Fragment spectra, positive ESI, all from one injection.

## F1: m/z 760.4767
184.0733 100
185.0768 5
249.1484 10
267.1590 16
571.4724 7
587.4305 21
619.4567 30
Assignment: Tentative composition C39H71NO11P+. Elutes at 7.6 min.
Assigned peaks: m/z 619.4567 C37H63O7+; m/z 571.4724 C37H63O4+; m/z 267.1590 C15H23O4+; m/z 249.1484 C15H21O3+; m/z 184.0733 C5H15NO4P+

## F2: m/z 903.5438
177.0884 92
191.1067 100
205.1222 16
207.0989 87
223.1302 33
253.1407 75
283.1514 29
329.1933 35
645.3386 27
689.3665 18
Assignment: Formula: undetermined. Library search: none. Elutes at 8.2 min.

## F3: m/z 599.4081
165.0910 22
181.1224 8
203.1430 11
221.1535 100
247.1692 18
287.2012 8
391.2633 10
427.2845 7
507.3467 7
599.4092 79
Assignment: Tentative composition C40H55O4+. Likely class: Prenol lipids. Elutes at 8.1 min.
Assigned peaks: m/z 599.4092 precursor; m/z 507.3467 C33H47O4+ loss of C7H8; m/z 427.2845 C27H39O4+; m/z 391.2633 C27H35O2+; m/z 287.2012 C19H27O2+; m/z 247.1692 C16H23O2+; m/z 221.1535 C14H21O2+; m/z 203.1430 C14H19O+; m/z 181.1224 C11H17O2+; m/z 165.0910 C10H13O2+

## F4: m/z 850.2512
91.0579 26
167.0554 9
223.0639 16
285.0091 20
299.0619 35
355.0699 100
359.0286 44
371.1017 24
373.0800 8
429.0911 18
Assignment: Likely siloxane background ion. Elutes at 8.4 min.

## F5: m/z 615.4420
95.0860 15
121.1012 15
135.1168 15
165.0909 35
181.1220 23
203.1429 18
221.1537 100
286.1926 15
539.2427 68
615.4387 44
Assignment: Tentative composition C41H59O4+. Elutes at 7.6 min.
Assigned peaks: m/z 615.4387 precursor; m/z 286.1926 C19H26O2+•; m/z 221.1537 C14H21O2+; m/z 203.1429 C14H19O+; m/z 181.1220 C11H17O2+; m/z 165.0909 C10H13O2+; m/z 135.1168 C10H15+; m/z 121.1012 C9H13+; m/z 95.0860 C7H11+

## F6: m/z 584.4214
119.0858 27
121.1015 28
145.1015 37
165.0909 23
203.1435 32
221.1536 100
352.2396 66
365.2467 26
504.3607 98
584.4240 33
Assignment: Low-mass fragments fit 145.1015 C11H13+, 121.1015 C9H13+, 119.0858 C9H11+. Formula: undetermined. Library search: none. Elutes at 8.4 min.

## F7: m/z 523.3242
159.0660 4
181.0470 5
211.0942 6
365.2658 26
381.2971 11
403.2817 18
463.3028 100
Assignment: Mass differences fit C2H4O2 to 463.3028. Formula candidates: C27H48NaO8+ (score 0.62, explains 83%). Top candidate: [M+Na]+ of C27H48O8. Assuming C27H48NaO8+: fragments: 463.3028 C25H44NaO6+, 403.2817 C23H40NaO4+, 381.2971 C21H42NaO4+, 365.2658 C20H38NaO4+, 211.0942 C9H16NaO4+, 181.0470 C7H10NaO4+. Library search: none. Elutes at 7.8 min.

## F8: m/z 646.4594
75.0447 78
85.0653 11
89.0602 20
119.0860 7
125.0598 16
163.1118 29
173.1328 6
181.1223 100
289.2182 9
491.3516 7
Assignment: Low-mass fragments fit 173.1328 C13H17+, 163.1118 C11H15O+, 125.0598 C7H9O2+, 119.0860 C9H11+, 89.0602 C4H9O2+, 85.0653 C5H9O+. Formula: undetermined. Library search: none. Elutes at 7.6 min.

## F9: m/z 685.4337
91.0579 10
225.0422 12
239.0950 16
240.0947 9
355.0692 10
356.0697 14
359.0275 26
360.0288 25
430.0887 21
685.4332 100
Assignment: Likely siloxane background ion. Elutes at 8.4 min.

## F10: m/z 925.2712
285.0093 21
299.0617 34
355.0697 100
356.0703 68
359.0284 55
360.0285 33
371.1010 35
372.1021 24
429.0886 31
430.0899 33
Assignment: Likely siloxane background ion. Elutes at 8.3 min.

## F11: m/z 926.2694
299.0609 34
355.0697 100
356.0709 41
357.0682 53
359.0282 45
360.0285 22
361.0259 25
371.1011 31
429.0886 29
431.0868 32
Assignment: Likely siloxane background ion. Elutes at 8.2 min.

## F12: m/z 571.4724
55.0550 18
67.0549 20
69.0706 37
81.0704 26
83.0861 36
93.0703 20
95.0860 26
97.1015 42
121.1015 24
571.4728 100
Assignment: Tentative composition C37H63O4+. Elutes at 7.5 min.
Assigned peaks: m/z 571.4728 precursor; m/z 121.1015 C9H13+; m/z 97.1015 C7H13+; m/z 95.0860 C7H11+; m/z 93.0703 C7H9+; m/z 83.0861 C6H11+; m/z 81.0704 C6H9+; m/z 69.0706 C5H9+; m/z 67.0549 C5H7+; m/z 55.0550 C4H7+

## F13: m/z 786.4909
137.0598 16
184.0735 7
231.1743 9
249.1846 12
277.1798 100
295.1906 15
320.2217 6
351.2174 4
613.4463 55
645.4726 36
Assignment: Mass differences fit C2H8NO4P to 645.4726. Low-mass fragments fit 137.0598 C8H9O2+. Formula: undetermined. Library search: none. Elutes at 7.7 min.

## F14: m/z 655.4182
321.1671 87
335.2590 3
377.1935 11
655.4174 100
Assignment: C37H60NaO8+; most likely C37H60O8 as [M+Na]+. No structure assigned. Elutes at 8.3 min.
Assigned peaks: m/z 655.4174 precursor; m/z 377.1935 C19H30NaO6+; m/z 321.1671 C16H26NaO5+

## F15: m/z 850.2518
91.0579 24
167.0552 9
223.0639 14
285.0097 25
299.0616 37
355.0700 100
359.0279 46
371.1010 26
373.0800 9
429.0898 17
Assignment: Likely siloxane background ion. Elutes at 7.8 min.

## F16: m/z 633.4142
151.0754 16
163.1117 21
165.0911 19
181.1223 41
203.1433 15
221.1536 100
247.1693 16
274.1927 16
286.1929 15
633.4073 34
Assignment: Tentative composition C40H57O6+. Elutes at 8.3 min.
Assigned peaks: m/z 286.1929 C19H26O2+•; m/z 274.1927 C18H26O2+•; m/z 247.1693 C16H23O2+; m/z 221.1536 C14H21O2+; m/z 203.1433 C14H19O+; m/z 181.1223 C11H17O2+; m/z 165.0911 C10H13O2+; m/z 163.1117 C11H15O+; m/z 151.0754 C9H11O2+

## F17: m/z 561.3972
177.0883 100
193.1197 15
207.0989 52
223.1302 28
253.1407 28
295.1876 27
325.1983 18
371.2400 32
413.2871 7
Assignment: Formula candidates: C28H58NaO9+ (score 0.58, explains 88%). Top candidate: [M+Na]+ of C28H58O9. Assuming C28H58NaO9+: fragment formulas: 413.2871 C21H42NaO6+, 371.2400 C18H36NaO6+. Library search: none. Elutes at 7.7 min.

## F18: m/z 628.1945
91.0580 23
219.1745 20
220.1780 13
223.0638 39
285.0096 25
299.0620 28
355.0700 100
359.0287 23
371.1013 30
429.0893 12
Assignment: Likely siloxane background ion. Elutes at 8.0 min.

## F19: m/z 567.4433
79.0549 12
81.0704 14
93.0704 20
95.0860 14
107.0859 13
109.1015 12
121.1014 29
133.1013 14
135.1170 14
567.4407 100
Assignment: Tentative composition C37H59O4+. Elutes at 8.1 min.
Assigned peaks: m/z 567.4407 precursor; m/z 135.1170 C10H15+; m/z 133.1013 C10H13+; m/z 121.1014 C9H13+; m/z 109.1015 C8H13+; m/z 107.0859 C8H11+; m/z 95.0860 C7H11+; m/z 93.0704 C7H9+; m/z 81.0704 C6H9+; m/z 79.0549 C6H7+

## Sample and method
Species: Celosia argentea
MS platform: Orbitrap Fusion
Preparation in this study: Methanolic extracts of plant tissue analysed on an Orbitrap Fusion mass spectrometer.
Run details: material: flower; method: Orbitrap Fusion; extract: methanol
Data set: Moroidin producing plant extracts
